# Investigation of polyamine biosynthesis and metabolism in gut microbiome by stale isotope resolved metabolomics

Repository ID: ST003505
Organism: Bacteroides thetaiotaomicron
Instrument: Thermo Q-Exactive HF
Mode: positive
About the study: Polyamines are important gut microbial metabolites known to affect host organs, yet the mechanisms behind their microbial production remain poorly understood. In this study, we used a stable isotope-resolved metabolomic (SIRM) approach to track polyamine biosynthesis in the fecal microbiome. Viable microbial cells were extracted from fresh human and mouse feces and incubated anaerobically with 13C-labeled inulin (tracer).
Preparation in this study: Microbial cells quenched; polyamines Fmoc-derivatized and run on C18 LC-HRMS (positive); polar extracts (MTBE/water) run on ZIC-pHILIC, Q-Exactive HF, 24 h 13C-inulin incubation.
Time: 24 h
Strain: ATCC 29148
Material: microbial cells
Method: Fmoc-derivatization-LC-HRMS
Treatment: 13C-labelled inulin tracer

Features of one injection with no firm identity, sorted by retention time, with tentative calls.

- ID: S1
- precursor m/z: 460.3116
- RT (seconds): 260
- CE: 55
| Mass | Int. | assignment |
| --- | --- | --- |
| 70.066 | 7.0 |  |
| 73.029 | 3.7 |  |
| 73.065 | 2.5 |  |
| 87.045 | 9.2 | C4H7O2+ |
| 89.060 | 100.0 | C4H9O2+ |
| 90.064 | 10.2 |  |
| 90.066 | 2.1 |  |
| 99.045 | 3.6 |  |
| 102.092 | 3.1 |  |
| 130.086 | 3.6 |  |
| 133.086 | 6.0 | C6H13O3+ |
| 159.065 | 2.7 |  |
$$$$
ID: Likely formula C20H42O10 ([M+NH4]+, ion C20H46NO10+). Class: Organooxygen compounds. This scan alone may not settle the call. (p = 0.91) The spectrum may be mixed.
Ranked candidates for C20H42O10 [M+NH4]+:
  OCCOCCOCCOCCOCCCCOCCOCCOCCOCCO, p=43%
  PEG-10EO, CCOCCOCCOCCOCCOCCOCCOCCOCCOCCO, p=7%
  none of these, p=50%

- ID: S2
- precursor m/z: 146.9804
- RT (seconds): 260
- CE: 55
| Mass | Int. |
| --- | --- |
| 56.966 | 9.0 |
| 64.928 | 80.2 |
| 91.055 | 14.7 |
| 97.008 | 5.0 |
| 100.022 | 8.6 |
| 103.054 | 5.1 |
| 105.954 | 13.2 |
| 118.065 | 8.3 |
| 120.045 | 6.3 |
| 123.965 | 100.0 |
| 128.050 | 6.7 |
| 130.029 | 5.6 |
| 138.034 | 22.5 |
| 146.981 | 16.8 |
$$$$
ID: Likely inorganic or metal-containing ion. (p = 0.80)

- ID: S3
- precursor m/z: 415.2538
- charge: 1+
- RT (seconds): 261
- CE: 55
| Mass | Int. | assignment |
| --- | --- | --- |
| 70.066 | 6.6 |  |
| 73.029 | 5.7 | C3H5O2+ |
| 81.071 | 6.3 | C6H9+ |
| 84.081 | 7.3 |  |
| 86.097 | 5.7 |  |
| 87.045 | 7.0 | C4H7O2+ |
| 89.060 | 100.0 | C4H9O2+ |
| 99.044 | 6.3 | C5H7O2+ |
| 102.092 | 7.3 |  |
| 177.022 | 8.9 |  |
| 178.971 | 9.3 |  |
| 205.131 | 9.8 |  |
| 304.874 | 10.1 |  |
| 341.087 | 6.3 |  |
$$$$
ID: Tentatively Nonaethylene glycol, OCCOCCOCCOCCOCCOCCOCCOCCOCCO or a related isomer (C18H38O10, [M+H]+). (p = 0.67).
Ranked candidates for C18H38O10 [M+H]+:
  Nonaethylene glycol, OCCOCCOCCOCCOCCOCCOCCOCCOCCO, p=45%
  none of these, p=55%

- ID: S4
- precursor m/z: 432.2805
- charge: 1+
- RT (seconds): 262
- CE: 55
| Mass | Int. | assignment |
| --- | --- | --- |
| 70.066 | 8.7 |  |
| 81.071 | 5.0 | C6H9+ |
| 84.081 | 6.9 |  |
| 87.045 | 9.6 | C4H7O2+ |
| 89.060 | 100.0 | C4H9O2+ |
| 99.045 | 8.2 | C5H7O2+ |
| 115.039 | 4.7 | C5H7O3+ |
| 120.081 | 3.5 |  |
| 133.086 | 10.5 | C6H13O3+ |
| 159.065 | 5.5 | C7H11O4+ |
| 160.069 | 4.9 |  |
| 202.132 | 4.7 |  |
| 202.143 | 16.4 |  |
| 304.871 | 12.4 |  |
$$$$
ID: [M+NH4]+ of C18H38O10, probably Nonaethylene glycol, OCCOCCOCCOCCOCCOCCOCCOCCOCCO. This scan alone may not settle the call. (p = 0.71).
Ranked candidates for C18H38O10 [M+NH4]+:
  Nonaethylene glycol, OCCOCCOCCOCCOCCOCCOCCOCCOCCO, p=71%
  none of these, p=29%

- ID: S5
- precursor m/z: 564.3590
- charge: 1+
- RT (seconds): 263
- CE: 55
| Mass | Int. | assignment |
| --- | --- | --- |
| 61.012 | 6.6 |  |
| 70.066 | 10.2 |  |
| 79.002 | 7.4 |  |
| 87.045 | 10.4 | C4H7O2+ |
| 89.060 | 100.0 | C4H9O2+ |
| 93.100 | 7.2 |  |
| 120.081 | 7.4 |  |
| 133.086 | 6.4 | C6H13O3+ |
| 288.256 | 8.1 |  |
| 304.875 | 15.7 |  |
| 427.810 | 6.8 |  |
| 524.106 | 7.1 |  |
$$$$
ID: [M+NH4]+ of C24H50O13; best candidate, uncertain: dodecaethylene glycol, OCCOCCOCCOCCOCCOCCOCCOCCOCCOCCOCCOCCO. Class: Organooxygen compounds. (p = 0.59).
Ranked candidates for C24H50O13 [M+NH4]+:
  dodecaethylene glycol, OCCOCCOCCOCCOCCOCCOCCOCCOCCOCCOCCOCCO, p=59%
  none of these, p=41%

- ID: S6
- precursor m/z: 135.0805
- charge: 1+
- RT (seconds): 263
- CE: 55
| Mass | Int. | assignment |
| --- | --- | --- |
| 71.100 | 14.7 |  |
| 79.055 | 50.2 | C6H7+ loss of C3H4O |
| 84.928 | 21.4 |  |
| 91.055 | 100.0 | C7H7+ loss of C2H4O |
| 95.050 | 17.0 | C6H7O+ loss of C3H4 |
| 97.008 | 42.1 |  |
| 102.938 | 14.7 |  |
| 105.034 | 17.8 | C7H5O+ loss of C2H6 |
| 105.070 | 26.9 | C8H9+ loss of CH2O |
| 106.066 | 48.1 |  |
| 107.050 | 21.1 | C7H7O+ loss of C2H4 |
| 107.086 | 73.9 | C8H11+ loss of CO |
| 109.011 | 19.4 |  |
| 109.065 | 23.7 | C7H9O+ loss of C2H2 |
$$$$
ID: Ion formula probably C9H11O+. This spectrum alone may not be enough to confirm it. (p = 0.84).
Ranked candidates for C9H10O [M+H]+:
  2,4-Dimethylbenzaldehyde, Cc1ccc(C=O)c(C)c1, p=22%
  3,4-Dimethylbenzaldehyde, Cc1ccc(C=O)cc1C, p=7%
  none of these, p=71%

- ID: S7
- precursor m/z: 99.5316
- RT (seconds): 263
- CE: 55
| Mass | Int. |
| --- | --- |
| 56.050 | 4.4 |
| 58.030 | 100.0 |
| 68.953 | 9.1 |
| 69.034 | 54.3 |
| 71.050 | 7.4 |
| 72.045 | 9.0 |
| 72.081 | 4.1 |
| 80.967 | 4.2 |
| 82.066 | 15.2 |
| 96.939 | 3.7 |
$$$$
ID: Unassigned. The spectrum may be mixed.

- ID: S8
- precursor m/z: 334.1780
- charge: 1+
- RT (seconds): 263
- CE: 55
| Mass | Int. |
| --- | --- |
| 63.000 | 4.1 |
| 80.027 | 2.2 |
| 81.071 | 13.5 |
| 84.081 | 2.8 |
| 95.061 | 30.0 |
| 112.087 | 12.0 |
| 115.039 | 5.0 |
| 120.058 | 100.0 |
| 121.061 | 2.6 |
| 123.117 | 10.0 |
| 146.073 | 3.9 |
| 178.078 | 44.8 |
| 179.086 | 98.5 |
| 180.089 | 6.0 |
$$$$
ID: By mass alone: 123.117 C9H15+, 115.039 C5H7O3+, 112.087 C5H10N3+, 95.061 C5H7N2+, 81.071 C6H9+.
